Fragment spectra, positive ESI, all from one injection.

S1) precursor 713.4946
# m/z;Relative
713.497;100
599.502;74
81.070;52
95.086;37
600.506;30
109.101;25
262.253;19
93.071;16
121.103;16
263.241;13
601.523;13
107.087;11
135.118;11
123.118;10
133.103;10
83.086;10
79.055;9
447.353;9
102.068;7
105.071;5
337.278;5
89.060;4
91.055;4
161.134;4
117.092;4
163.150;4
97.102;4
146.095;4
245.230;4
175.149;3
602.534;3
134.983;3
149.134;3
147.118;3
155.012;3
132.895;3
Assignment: Tentative composition C39H71NO8P+. The selected precursor is its M+1 isotope peak. Confidence 0.63. Observed at 6.9 min.

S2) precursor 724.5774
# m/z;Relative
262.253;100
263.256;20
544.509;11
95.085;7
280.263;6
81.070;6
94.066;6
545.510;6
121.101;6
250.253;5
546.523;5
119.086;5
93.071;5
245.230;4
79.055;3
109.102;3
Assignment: Probably HexCer 36:3;O2, C42H77NO8, as [M+H]+. Confidence 0.71. Observed at 6.8 min.
Assigned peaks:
m/z 81.070 C6H9+
m/z 93.071 C7H9+
m/z 94.066 C6H8N+
m/z 95.085 C7H11+
m/z 119.086 C9H11+
m/z 121.101 C9H13+
m/z 250.253 C17H32N+
m/z 262.253 C18H32N+
m/z 280.263 C18H34NO+
m/z 544.509 C36H66NO2+
m/z 545.510 C40H65+
m/z 546.523 C36H68NO2+

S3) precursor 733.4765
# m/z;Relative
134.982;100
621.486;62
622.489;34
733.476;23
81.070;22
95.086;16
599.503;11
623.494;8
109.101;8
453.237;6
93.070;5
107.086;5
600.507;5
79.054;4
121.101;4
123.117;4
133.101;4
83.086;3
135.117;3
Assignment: [M+Na]+ of C40H71O8P; a weak lead is CCCCCC=CCC=CCCCCCCCC(=O)OCC(COP(=O)(O)OC)OC(=O)CCCCCCCC=CCC=CCCCCC or something close to it. Confidence 0.61. Observed at 6.9 min.
Possible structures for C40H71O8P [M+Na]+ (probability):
CCCCCC=CCC=CCCCCCCCC(=O)OCC(COP(=O)(O)OC)OC(=O)CCCCCCCC=CCC=CCCCCC (0.61)
CCC=CCC=CCC=CCCCCCCCCCC(=O)OC(COC(=O)CCCCCCCC=CCCCCCC)COP(=O)(O)OC (0.04)
not listed (0.35)
Assigned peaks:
m/z 79.054 C6H7+
m/z 81.070 C6H9+
m/z 93.070 C7H9+
m/z 95.086 C7H11+
m/z 107.086 C8H11+
m/z 109.101 C8H13+
m/z 121.101 C9H13+
m/z 134.982 CH5NaO4P+
m/z 453.237 C22H39NaO6P+
m/z 733.476 C40H71NaO8P+ precursor

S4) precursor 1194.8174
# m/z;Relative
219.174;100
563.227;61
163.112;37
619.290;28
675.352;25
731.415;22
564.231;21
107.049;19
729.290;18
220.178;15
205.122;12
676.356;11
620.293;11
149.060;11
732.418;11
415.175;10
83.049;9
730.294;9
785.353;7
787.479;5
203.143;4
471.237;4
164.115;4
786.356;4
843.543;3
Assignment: [M+NH4]+ of C73H108O12, probably Antioxidant 1010, CC(C)(C)c1cc(CCC(=O)OCC(COC(=O)CCc2cc(C(C)(C)C)c(O)c(C(C)(C)C)c2)(COC(=O)CCc2cc(C(C)(C)C)c(O)c(C(C)(C)C)c2)COC(=O)CCc2cc(C(C)(C)C)c(O)c(C(C)(C)C)c2)cc(C(C)(C)C)c1O. Confidence 0.84. Observed at 6.8 min.
Possible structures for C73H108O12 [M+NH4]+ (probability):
Antioxidant 1010, CC(C)(C)c1cc(CCC(=O)OCC(COC(=O)CCc2cc(C(C)(C)C)c(O)c(C(C)(C)C)c2)(COC(=O)CCc2cc(C(C)(C)C)c(O)c(C(C)(C)C)c2)COC(=O)CCc2cc(C(C)(C)C)c(O)c(C(C)(C)C)c2)cc(C(C)(C)C)c1O (0.84)
not listed (0.16)
Assigned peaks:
m/z 83.049 C5H7O+
m/z 107.049 C7H7O+ hydroxybenzyl
m/z 149.060 C9H9O2+
m/z 163.112 C11H15O+
m/z 203.143 C14H19O+
m/z 205.122 C13H17O2+
m/z 219.174 C15H23O+
m/z 415.175 C23H27O7+
m/z 471.237 C27H35O7+
m/z 675.352 C40H51O9+
m/z 729.290 C41H45O12+
m/z 731.415 C44H59O9+
m/z 785.353 C45H53O12+
m/z 787.479 C48H67O9+

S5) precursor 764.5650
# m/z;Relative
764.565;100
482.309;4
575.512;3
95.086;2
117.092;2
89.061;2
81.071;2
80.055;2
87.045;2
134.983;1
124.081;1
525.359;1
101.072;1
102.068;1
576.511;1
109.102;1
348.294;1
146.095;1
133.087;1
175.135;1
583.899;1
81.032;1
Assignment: Probably HexCer 36:2;O3, C42H79NO9, as [M+Na]+. A better scan would help confirm this. Confidence 0.74. Observed at 6.9 min.
Assigned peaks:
m/z 81.032 C3H6NaO+
m/z 81.071 C6H9+
m/z 87.045 C4H7O2+
m/z 95.086 C7H11+
m/z 109.102 C8H13+
m/z 117.092 C6H13O2+
m/z 146.095 C8H13NNa+
m/z 175.135 C12H17N+•
m/z 764.565 C42H79NNaO9+ precursor

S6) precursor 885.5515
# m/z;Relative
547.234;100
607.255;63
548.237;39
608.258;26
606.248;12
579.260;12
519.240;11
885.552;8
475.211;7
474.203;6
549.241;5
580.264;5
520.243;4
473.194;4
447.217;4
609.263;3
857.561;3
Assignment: Likely formula C55H72N4O6 ([M+H]+, ion C55H73N4O6+). Confidence 0.88. Observed at 6.8 min.
Possible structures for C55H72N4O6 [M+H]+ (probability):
C=CC1=C(C)C2=NC1=CC1=NC(=C(CC)C1=CO)C=c1[nH]c3c(c1C)C(=O)C(C(=O)OC)C=3C1=NC(=C2)C(C)C1CCC(=O)OCC=C(C)CCCC(C)CCCC(C)CCCC(C)C (0.30)
C=CC1=C(C)C2=NC1=CC1=NC(=CC3=NC4=C(C5=NC(=C2)C(C)C5CCC(=O)OCC=C(C)CCCC(C)CCCC(C)CCCC(C)C)C(O)(C(=O)OC)C(=O)C4=C3C)C(CC)=C1C (0.07)
C=CC1=C2C=C3N=C(C=c4[nH]c5c(c4C)C(=O)C(C(=O)OC)C=5C4=NC(=CC(=N2)C1=CO)C(C)C4CCC(=O)OCC=C(C)CCCC(C)CCCC(C)CCCC(C)C)C(CC)=C3C (0.04)
not listed (0.59)
Assigned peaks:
m/z 474.203 C27H28N3O5+
m/z 519.240 C32H31N4O3+
m/z 547.234 C33H31N4O4+
m/z 579.260 C34H35N4O5+
m/z 606.248 C35H34N4O6+•
m/z 607.255 C35H35N4O6+
m/z 885.552 C55H73N4O6+ precursor

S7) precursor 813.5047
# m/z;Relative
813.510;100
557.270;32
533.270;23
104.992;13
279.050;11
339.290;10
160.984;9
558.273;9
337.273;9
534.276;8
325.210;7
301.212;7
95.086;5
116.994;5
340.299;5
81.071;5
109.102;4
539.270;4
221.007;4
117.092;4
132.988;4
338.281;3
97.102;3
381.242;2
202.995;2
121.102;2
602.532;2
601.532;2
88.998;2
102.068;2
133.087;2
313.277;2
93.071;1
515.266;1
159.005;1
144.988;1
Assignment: Low-mass fragments fit 121.102 C9H13+, 117.092 C6H13O2+, 109.102 C8H13+, 97.102 C7H13+, 95.086 C7H11+, 81.071 C6H9+. Observed at 7.0 min.

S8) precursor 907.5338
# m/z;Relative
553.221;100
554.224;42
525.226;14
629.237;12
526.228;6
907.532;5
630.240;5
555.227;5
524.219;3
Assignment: Tentative composition C55H72N4NaO6+. Confidence 0.51. Observed at 6.9 min.
Possible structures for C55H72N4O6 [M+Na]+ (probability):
Pheophytin-b, C=Cc1c(C)c2cc3nc(c4c5[nH]c(cc6nc(cc1[nH]2)C(C=O)=C6CC)c(C)c5C(=O)C4C(=O)OC)C(CCC(=O)OCC=C(C)CCCC(C)CCCC(C)CCCC(C)C)C3C (0.13)
not listed (0.87)

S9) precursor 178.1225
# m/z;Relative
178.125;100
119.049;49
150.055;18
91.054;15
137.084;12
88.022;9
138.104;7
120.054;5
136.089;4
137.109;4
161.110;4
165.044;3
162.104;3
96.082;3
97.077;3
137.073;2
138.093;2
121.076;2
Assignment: Losses from the precursor: C3H9N to 119.049. Low-mass fragments fit 96.082 C6H10N+, 91.054 C7H7+. Observed at 6.9 min.

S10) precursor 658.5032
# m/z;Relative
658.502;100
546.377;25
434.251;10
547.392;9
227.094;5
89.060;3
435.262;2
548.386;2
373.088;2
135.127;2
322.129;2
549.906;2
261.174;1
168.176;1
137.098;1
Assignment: Low-mass fragments fit 168.176 C11H22N+, 89.060 C4H9O2+. Observed at 6.8 min.

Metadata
Species: Zea mays with Bacillus subtilis
MS platform: Q-Exactive
Preparation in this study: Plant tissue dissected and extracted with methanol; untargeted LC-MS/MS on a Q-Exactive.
Run details: treatment: Bacillus subtilis inoculation; material: corn plant tissue; extract: methanol
Study: Corn-Bacillus Interaction V
Tags: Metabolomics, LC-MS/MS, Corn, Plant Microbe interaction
